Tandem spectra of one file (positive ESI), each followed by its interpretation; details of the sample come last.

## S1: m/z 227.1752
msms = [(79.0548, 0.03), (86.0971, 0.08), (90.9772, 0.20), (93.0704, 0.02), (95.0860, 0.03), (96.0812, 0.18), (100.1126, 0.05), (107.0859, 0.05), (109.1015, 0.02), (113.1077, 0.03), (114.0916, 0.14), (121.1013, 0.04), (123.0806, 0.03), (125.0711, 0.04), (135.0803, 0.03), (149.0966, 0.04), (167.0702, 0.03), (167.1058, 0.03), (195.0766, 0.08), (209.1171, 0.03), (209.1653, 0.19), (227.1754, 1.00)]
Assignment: Ion formula probably C12H23N2O2+. Elutes at 15.0 min.
Peak assignments: 79.0548 C6H7+ loss of C6H16N2O2; 86.0971 C5H12N+ loss of C7H11NO2; 93.0704 C7H9+ loss of C5H14N2O2; 95.0860 C7H11+ loss of C5H12N2O2; 96.0812 C6H10N+ loss of C6H13NO2; 100.1126 C6H14N+ loss of C6H9NO2; 107.0859 C8H11+ loss of C4H12N2O2; 109.1015 C8H13+ loss of C4H10N2O2; 113.1077 C6H13N2+ loss of C6H10O2; 114.0916 C6H12NO+ loss of C6H11NO; 121.1013 C9H13+ loss of C3H10N2O2; 123.0806 C8H11O+ loss of C4H12N2O; 125.0711 C6H9N2O+ loss of C6H14O; 135.0803 C9H11O+ loss of C3H12N2O; 149.0966 C10H13O+ loss of C2H10N2O; 209.1653 C12H21N2O+ loss of H2O; 227.1754 precursor

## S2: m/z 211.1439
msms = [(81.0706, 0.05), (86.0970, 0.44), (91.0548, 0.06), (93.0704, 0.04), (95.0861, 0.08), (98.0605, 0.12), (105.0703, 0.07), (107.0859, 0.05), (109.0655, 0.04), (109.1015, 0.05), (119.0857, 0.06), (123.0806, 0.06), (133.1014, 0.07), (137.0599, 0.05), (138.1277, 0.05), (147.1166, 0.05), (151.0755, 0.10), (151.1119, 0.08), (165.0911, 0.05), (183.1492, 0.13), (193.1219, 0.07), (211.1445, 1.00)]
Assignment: Ion formula probably C11H19N2O2+. Elutes at 15.0 min.
Peak assignments: 81.0706 C6H9+ loss of C5H10N2O2; 86.0970 C5H12N+ loss of C6H7NO2; 91.0548 C7H7+ loss of C4H12N2O2; 93.0704 C7H9+ loss of C4H10N2O2; 95.0861 C7H11+ loss of C4H8N2O2; 98.0605 C5H8NO+ loss of C6H11NO; 105.0703 C8H9+ loss of C3H10N2O2; 107.0859 C8H11+ loss of C3H8N2O2; 109.0655 C7H9O+ loss of C4H10N2O; 109.1015 C8H13+ loss of C3H6N2O2; 119.0857 C9H11+ loss of C2H8N2O2; 123.0806 C8H11O+ loss of C3H8N2O; 133.1014 C10H13+ loss of CH6N2O2; 137.0599 C8H9O2+ loss of C3H10N2; 138.1277 C9H16N+ loss of C2H3NO2; 151.0755 C9H11O2+ loss of C2H8N2; 151.1119 C10H15O+ loss of CH4N2O; 165.0911 C10H13O2+ loss of CH6N2; 183.1492 C10H19N2O+ loss of CO; 211.1445 precursor

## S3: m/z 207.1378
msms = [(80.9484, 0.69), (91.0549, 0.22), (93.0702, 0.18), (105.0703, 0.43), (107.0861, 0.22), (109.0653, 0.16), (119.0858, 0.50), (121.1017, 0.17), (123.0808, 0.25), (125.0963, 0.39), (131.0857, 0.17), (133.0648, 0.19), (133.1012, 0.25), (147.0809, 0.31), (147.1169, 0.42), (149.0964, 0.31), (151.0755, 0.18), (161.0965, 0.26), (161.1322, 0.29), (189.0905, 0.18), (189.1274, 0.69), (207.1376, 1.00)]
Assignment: Likely formula C13H18O2 ([M+H]+, ion C13H19O2+). Elutes at 14.8 min.
Peak assignments: 91.0549 C7H7+ loss of C6H12O2; 93.0702 C7H9+ loss of C6H10O2; 105.0703 C8H9+ loss of C5H10O2; 107.0861 C8H11+ loss of C5H8O2; 109.0653 C7H9O+ loss of C6H10O; 119.0858 C9H11+ loss of C4H8O2; 121.1017 C9H13+ loss of C4H6O2; 123.0808 C8H11O+ loss of C5H8O; 125.0963 C8H13O+ loss of C5H6O; 131.0857 C10H11+ loss of C3H8O2; 133.0648 C9H9O+ loss of C4H10O; 133.1012 C10H13+ loss of C3H6O2; 147.0809 C10H11O+ loss of C3H8O; 147.1169 C11H15+ loss of C2H4O2; 149.0964 C10H13O+ loss of C3H6O; 151.0755 C9H11O2+ loss of C4H8; 161.0965 C11H13O+ loss of C2H6O; 161.1322 C12H17+ loss of CH2O2; 189.1274 C13H17O+ loss of H2O; 207.1376 precursor

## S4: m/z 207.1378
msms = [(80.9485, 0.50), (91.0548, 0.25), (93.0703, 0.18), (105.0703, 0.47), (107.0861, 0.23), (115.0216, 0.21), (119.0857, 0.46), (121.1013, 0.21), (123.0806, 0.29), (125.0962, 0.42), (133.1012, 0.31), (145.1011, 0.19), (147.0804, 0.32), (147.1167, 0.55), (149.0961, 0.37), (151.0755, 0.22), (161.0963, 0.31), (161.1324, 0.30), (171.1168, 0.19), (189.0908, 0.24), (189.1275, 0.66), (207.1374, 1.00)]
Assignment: Likely formula C13H18O2 ([M+H]+, ion C13H19O2+). Elutes at 14.9 min.
Peak assignments: 91.0548 C7H7+ loss of C6H12O2; 93.0703 C7H9+ loss of C6H10O2; 105.0703 C8H9+ loss of C5H10O2; 107.0861 C8H11+ loss of C5H8O2; 119.0857 C9H11+ loss of C4H8O2; 121.1013 C9H13+ loss of C4H6O2; 123.0806 C8H11O+ loss of C5H8O; 125.0962 C8H13O+ loss of C5H6O; 133.1012 C10H13+ loss of C3H6O2; 145.1011 C11H13+ loss of C2H6O2; 147.0804 C10H11O+ loss of C3H8O; 147.1167 C11H15+ loss of C2H4O2; 149.0961 C10H13O+ loss of C3H6O; 151.0755 C9H11O2+ loss of C4H8; 161.0963 C11H13O+ loss of C2H6O; 161.1324 C12H17+ loss of CH2O2; 171.1168 C13H15+ loss of 2 H2O; 189.1275 C13H17O+ loss of H2O; 207.1374 precursor

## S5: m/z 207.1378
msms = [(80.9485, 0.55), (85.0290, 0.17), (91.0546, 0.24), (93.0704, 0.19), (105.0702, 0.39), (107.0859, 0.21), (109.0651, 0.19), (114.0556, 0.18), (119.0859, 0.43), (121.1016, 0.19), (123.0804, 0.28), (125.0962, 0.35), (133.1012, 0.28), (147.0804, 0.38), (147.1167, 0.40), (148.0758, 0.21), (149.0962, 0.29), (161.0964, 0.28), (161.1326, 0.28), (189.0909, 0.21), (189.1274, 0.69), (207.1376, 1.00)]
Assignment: Likely formula C13H18O2 ([M+H]+, ion C13H19O2+). Elutes at 15.0 min.
Peak assignments: 85.0290 C4H5O2+ loss of C9H14; 91.0546 C7H7+ loss of C6H12O2; 93.0704 C7H9+ loss of C6H10O2; 105.0702 C8H9+ loss of C5H10O2; 107.0859 C8H11+ loss of C5H8O2; 109.0651 C7H9O+ loss of C6H10O; 119.0859 C9H11+ loss of C4H8O2; 121.1016 C9H13+ loss of C4H6O2; 123.0804 C8H11O+ loss of C5H8O; 125.0962 C8H13O+ loss of C5H6O; 133.1012 C10H13+ loss of C3H6O2; 147.0804 C10H11O+ loss of C3H8O; 147.1167 C11H15+ loss of C2H4O2; 149.0962 C10H13O+ loss of C3H6O; 161.0964 C11H13O+ loss of C2H6O; 161.1326 C12H17+ loss of CH2O2; 189.1274 C13H17O+ loss of H2O; 207.1376 precursor

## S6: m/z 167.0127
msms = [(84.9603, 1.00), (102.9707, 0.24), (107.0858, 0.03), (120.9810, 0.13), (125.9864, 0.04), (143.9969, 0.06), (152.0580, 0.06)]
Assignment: Likely inorganic or metal-containing ion. Elutes at 14.9 min.

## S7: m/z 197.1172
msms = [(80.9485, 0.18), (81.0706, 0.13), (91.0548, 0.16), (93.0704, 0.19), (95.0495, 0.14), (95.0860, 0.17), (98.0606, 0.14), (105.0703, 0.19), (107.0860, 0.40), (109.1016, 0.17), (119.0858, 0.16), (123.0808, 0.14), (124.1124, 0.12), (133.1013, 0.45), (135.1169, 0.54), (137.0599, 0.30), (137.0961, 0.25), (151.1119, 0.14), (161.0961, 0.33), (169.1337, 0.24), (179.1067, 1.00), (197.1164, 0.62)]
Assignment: Tentatively Loliolide, CC1(C)CC(O)CC2(C)OC(=O)C=C12 (C11H16O3, [M+H]+). Class: Benzofurans. Elutes at 14.8 min.
Possible structures for C11H16O3 [M+H]+ (probability): 55% Loliolide, CC1(C)CC(O)CC2(C)OC(=O)C=C12; 45% other
Peak assignments: 81.0706 C6H9+ loss of C5H8O3; 91.0548 C7H7+ loss of C4H10O3; 93.0704 C7H9+ loss of C4H8O3; 95.0495 C6H7O+ loss of C5H10O2; 95.0860 C7H11+ loss of C4H6O3; 105.0703 C8H9+ loss of C3H8O3; 107.0860 C8H11+ loss of C3H6O3; 109.1016 C8H13+ loss of C3H4O3; 119.0858 C9H11+ loss of C2H6O3; 123.0808 C8H11O+ loss of C3H6O2; 133.1013 C10H13+ loss of CH2O2 + H2O; 135.1169 C10H15+ loss of CH2O3; 137.0599 C8H9O2+ loss of C3H8O; 137.0961 C9H13O+ loss of C2H4O2; 151.1119 C10H15O+ loss of CH2O2; 161.0961 C11H13O+ loss of 2 H2O; 179.1067 C11H15O2+ loss of H2O; 197.1164 precursor

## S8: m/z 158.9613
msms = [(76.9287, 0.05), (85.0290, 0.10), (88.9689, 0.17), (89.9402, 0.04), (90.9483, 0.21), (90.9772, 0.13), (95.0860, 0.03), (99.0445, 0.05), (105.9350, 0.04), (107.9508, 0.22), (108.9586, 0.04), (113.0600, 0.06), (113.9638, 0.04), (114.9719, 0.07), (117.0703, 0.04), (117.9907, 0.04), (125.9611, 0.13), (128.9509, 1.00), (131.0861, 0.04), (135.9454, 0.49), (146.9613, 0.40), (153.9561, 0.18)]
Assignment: Likely inorganic or metal-containing ion. Elutes at 14.8 min.

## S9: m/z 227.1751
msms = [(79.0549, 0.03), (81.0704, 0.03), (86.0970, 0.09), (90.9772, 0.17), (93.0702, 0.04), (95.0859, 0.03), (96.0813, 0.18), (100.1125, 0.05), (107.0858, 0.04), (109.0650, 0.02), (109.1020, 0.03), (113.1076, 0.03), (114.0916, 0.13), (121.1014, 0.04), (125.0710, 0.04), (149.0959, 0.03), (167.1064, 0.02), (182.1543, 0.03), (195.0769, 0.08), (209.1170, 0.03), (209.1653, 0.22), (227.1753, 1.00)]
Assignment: Ion formula probably C12H23N2O2+. Elutes at 14.9 min.
Peak assignments: 79.0549 C6H7+ loss of C6H16N2O2; 81.0704 C6H9+ loss of C6H14N2O2; 86.0970 C5H12N+ loss of C7H11NO2; 93.0702 C7H9+ loss of C5H14N2O2; 95.0859 C7H11+ loss of C5H12N2O2; 96.0813 C6H10N+ loss of C6H13NO2; 100.1125 C6H14N+ loss of C6H9NO2; 107.0858 C8H11+ loss of C4H12N2O2; 109.0650 C7H9O+ loss of C5H14N2O; 109.1020 C8H13+ loss of C4H10N2O2; 113.1076 C6H13N2+ loss of C6H10O2; 114.0916 C6H12NO+ loss of C6H11NO; 121.1014 C9H13+ loss of C3H10N2O2; 125.0710 C6H9N2O+ loss of C6H14O; 149.0959 C10H13O+ loss of C2H10N2O; 167.1064 C10H15O2+ loss of C2H8N2; 182.1543 C11H20NO+ loss of CH3NO; 209.1653 C12H21N2O+ loss of H2O; 227.1753 precursor

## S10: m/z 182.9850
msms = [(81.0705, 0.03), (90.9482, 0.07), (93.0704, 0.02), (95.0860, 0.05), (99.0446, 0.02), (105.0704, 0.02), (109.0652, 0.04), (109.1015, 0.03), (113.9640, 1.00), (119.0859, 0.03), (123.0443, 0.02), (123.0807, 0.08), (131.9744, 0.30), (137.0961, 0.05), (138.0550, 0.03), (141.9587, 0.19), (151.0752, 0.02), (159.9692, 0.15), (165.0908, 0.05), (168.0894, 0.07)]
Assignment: Probably not a sample metabolite as such: iron adduct ion, FeC5H7N2O2+. A better scan would help confirm this. Elutes at 14.8 min.

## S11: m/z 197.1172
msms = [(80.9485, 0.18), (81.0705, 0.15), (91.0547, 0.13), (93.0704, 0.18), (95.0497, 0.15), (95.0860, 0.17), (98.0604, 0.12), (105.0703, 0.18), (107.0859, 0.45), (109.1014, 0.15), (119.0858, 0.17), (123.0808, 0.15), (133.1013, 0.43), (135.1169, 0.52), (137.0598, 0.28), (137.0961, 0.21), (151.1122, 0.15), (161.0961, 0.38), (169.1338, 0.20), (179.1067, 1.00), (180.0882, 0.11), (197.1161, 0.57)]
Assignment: Tentatively Loliolide, CC1(C)CC(O)CC2(C)OC(=O)C=C12 (C11H16O3, [M+H]+). Class: Benzofurans. Elutes at 15.0 min.
Possible structures for C11H16O3 [M+H]+ (probability): 55% Loliolide, CC1(C)CC(O)CC2(C)OC(=O)C=C12; 45% other
Peak assignments: 81.0705 C6H9+ loss of C5H8O3; 91.0547 C7H7+ loss of C4H10O3; 93.0704 C7H9+ loss of C4H8O3; 95.0497 C6H7O+ loss of C5H10O2; 95.0860 C7H11+ loss of C4H6O3; 105.0703 C8H9+ loss of C3H8O3; 107.0859 C8H11+ loss of C3H6O3; 109.1014 C8H13+ loss of C3H4O3; 119.0858 C9H11+ loss of C2H6O3; 123.0808 C8H11O+ loss of C3H6O2; 133.1013 C10H13+ loss of CH2O2 + H2O; 135.1169 C10H15+ loss of CH2O3; 137.0598 C8H9O2+ loss of C3H8O; 137.0961 C9H13O+ loss of C2H4O2; 151.1122 C10H15O+ loss of CH2O2; 161.0961 C11H13O+ loss of 2 H2O; 179.1067 C11H15O2+ loss of H2O; 197.1161 precursor

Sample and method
Organism listed for the study: Lingulodinium
Acquired on: Q Exactive
Study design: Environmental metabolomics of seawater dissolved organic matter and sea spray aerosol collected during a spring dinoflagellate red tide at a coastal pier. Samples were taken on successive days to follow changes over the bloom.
Material: seawater dissolved organic matter (PPL extracted)
Setting: coastal pier, red tide bloom
Method: positive mode
Data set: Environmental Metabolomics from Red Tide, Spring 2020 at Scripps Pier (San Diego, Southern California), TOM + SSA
